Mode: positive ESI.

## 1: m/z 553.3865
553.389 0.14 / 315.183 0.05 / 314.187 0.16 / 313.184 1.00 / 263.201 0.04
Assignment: Best ion formula, uncertain: C30H58NaO5S+. A better scan would help confirm this. Elutes at 11.4 min.
Possible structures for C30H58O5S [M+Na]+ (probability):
Didodecyl 3,3'-sulphinylbispropionate, CCCCCCCCCCCCOC(=O)CC[S+]([O-])CCC(=O)OCCCCCCCCCCCC: 24%
other: 76%

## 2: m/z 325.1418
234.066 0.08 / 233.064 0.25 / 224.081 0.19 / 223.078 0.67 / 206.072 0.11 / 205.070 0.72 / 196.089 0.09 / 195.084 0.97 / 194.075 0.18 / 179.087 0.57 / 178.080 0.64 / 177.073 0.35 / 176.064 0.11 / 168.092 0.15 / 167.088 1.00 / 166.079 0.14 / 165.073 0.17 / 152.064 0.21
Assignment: Losses from the precursor: C6H10O4 to 179.087. C20H21O4+; most likely C20H20O4 as [M+H]+. No structure assigned. Elutes at 7.0 min.
Possible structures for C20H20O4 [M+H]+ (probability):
diethyl (E)-2,3-diphenylbut-2-enedioate, CCOC(=O)C(=C(C(=O)OCC)c1ccccc1)c1ccccc1: 34%
other: 66%

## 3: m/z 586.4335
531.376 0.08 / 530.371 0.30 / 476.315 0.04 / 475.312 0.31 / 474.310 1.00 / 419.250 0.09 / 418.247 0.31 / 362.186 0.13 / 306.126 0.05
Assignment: Losses from the precursor: C4H8 to 530.371. C36H61NO3P+; most likely C36H60NO3P as [M+H]+. No structure assigned. Class: Benzene and substituted derivatives. Elutes at 11.8 min.
Possible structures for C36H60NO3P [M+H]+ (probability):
CCCCN(CCCC)P(=O)(Oc1ccc(C(C)(C)C)cc1C(C)(C)C)Oc1ccc(C(C)(C)C)cc1C(C)(C)C (in silico): 11%
CC(C)(C)c1cc(C(C)(C)C)c(OP(N)(=O)Oc2c(C(C)(C)C)cc(C(C)(C)C)cc2C(C)(C)C)c(C(C)(C)C)c1 (in silico): 3%
other: 86%

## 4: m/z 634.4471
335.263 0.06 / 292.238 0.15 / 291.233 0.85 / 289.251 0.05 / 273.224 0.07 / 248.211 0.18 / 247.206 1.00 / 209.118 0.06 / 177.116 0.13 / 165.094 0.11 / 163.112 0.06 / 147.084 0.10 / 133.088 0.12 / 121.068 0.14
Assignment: [M+NH4]+ of C33H60O10, probably Nonoxynol-9, CCCCCCCCCc1ccc(OCCOCCOCCOCCOCCOCCOCCOCCOCCO)cc1. Elutes at 7.6 min.
Possible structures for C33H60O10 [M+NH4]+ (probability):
Nonoxynol-9, CCCCCCCCCc1ccc(OCCOCCOCCOCCOCCOCCOCCOCCOCCO)cc1: 72%
CCC(C)CCC(CC)c1ccc(OCCOCCOCCOCCOCCOCCOCCOCCOCCO)cc1: 7%
CCCCCCC(C)(C)c1ccc(OCCOCCOCCOCCOCCOCCOCCOCCOCCO)cc1: 5%
CCC(C)CC(C)(CC)c1ccc(OCCOCCOCCOCCOCCOCCOCCOCCOCCO)cc1: 4%
other: 12%

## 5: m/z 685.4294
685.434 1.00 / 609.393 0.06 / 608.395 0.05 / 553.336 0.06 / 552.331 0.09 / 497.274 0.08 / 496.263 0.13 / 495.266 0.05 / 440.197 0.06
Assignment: Best ion formula, uncertain: C42H63NaO4P+. Another ion of the same compound would help confirm this. Elutes at 12.4 min.

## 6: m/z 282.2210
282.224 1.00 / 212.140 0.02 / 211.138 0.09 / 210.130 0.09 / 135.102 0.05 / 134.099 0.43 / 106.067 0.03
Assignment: Peaks explained: 210.130 C15H16N+, 106.067 C7H8N+. Composition C20H28N+; not identified further. Elutes at 9.3 min.

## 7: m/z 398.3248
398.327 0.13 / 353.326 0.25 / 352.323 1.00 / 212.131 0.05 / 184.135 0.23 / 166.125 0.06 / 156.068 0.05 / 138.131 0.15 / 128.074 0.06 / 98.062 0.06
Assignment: Losses from the precursor: CH2O2 to 352.323. Fragments: 352.323 C22H42NO2+, 212.131 C11H18NO3+, 184.135 C10H18NO2+, 166.125 C10H16NO+, 156.068 C7H10NO3+, 98.062 C5H8NO+. Best ion formula, uncertain: C23H44NO4+. Elutes at 7.2 min.

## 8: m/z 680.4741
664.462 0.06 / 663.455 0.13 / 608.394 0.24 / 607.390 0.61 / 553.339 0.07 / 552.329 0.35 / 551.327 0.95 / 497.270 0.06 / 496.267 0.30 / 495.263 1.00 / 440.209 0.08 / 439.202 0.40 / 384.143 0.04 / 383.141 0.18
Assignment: Losses from the precursor: NH3 to 663.455. Assigned ions: 607.390 C38H56O4P+, 551.327 C34H48O4P+, 495.263 C30H40O4P+. Best ion formula, uncertain: C42H67NO4P+. Class: Organic phosphoric acids and derivatives. Elutes at 12.4 min.

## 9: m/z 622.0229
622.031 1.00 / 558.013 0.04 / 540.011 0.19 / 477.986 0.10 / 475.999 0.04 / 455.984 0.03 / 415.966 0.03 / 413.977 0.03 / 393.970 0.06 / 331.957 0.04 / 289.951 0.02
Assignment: Likely inorganic or metal-containing ion. A better scan would help confirm this. Elutes at 10.7 min.

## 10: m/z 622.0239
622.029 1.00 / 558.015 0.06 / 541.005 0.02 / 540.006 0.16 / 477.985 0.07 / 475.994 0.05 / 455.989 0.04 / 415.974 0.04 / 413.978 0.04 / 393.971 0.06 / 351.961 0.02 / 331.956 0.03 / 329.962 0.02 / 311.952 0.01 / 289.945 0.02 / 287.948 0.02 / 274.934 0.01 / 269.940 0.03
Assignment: Likely inorganic or metal-containing ion. A better scan would help confirm this. Elutes at 13.3 min.

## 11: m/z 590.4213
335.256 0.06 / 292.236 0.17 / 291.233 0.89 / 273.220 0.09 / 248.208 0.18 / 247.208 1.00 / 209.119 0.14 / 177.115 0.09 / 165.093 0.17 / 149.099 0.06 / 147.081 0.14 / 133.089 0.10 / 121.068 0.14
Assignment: C31H60NO9+; most likely C31H56O9 as [M+NH4]+. No structure assigned. A better scan would help confirm this. Elutes at 7.6 min.
Possible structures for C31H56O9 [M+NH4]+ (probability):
CCCCCCC(C)(C)c1ccc(OCCOCCOCCOCCOCCOCCOCCOCCO)cc1: 16%
CCCCCCCCCc1ccc(OCCOCCOCCOCCOCCOCCOCCOCCO)cc1: 15%
other: 69%

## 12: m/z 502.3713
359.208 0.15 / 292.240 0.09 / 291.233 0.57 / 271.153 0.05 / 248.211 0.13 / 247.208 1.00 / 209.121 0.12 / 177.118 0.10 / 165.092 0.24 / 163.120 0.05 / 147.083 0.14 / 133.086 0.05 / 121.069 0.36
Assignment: [M+NH4]+ of C27H48O7; a weak lead is CCCCCCCCCc1ccc(OCCOCCOCCOCCOCCOCCO)cc1 or something close to it. Class: Benzene and substituted derivatives. Elutes at 7.7 min.
Possible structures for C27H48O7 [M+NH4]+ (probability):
CCCCCCCCCc1ccc(OCCOCCOCCOCCOCCOCCO)cc1: 37%
CCCCCCC(C)(C)c1ccc(OCCOCCOCCOCCOCCOCCO)cc1: 29%
CCC(C)CCC(CC)c1ccc(OCCOCCOCCOCCOCCOCCO)cc1: 4%
other: 30%

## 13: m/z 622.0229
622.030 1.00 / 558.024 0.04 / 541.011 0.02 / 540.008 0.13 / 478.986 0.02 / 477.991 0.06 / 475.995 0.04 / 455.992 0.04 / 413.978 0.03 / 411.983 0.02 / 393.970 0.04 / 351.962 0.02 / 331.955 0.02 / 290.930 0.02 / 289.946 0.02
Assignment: Likely inorganic or metal-containing ion. A better scan would help confirm this. Elutes at 7.4 min.

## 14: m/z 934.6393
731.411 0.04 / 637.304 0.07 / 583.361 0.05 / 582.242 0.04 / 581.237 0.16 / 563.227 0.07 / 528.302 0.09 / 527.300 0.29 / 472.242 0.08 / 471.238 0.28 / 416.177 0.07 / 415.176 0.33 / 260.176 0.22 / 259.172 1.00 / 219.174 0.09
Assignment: Best ion formula, uncertain: C56H88NO10+. Another ion of the same compound would help confirm this. Elutes at 10.8 min.

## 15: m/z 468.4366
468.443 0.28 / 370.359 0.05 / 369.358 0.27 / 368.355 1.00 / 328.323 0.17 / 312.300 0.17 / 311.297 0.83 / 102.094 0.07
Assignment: Likely CCCCCCCCCCCCCCCCCC(=O)OCCN1C(C)(C)CC(O)CC1(C)C or a close isomer (C29H57NO3, [M+H]+). Class: Fatty Acyls. Elutes at 8.7 min.
Possible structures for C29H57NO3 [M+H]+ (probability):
CCCCCCCCCCCCCCCCCC(=O)OCCN1C(C)(C)CC(O)CC1(C)C: 76%
other: 24%

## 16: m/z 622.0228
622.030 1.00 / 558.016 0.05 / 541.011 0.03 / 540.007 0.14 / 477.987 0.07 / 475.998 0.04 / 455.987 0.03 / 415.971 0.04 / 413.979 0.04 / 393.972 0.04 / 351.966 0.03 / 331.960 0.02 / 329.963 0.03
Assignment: Likely inorganic or metal-containing ion. A better scan would help confirm this. Elutes at 9.3 min.

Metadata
Source: Xanthomonas retroflexus and Paenibacillus amylolyticus
Acquired on: microTOF LC
This injection: treatment: co-culture interaction zone; extract: pooled methanol, butanol and ethyl acetate; medium: 50% tryptic soy agar; time: 24 h
Data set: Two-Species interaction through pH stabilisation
Tags: Metabolomics, Bacteria
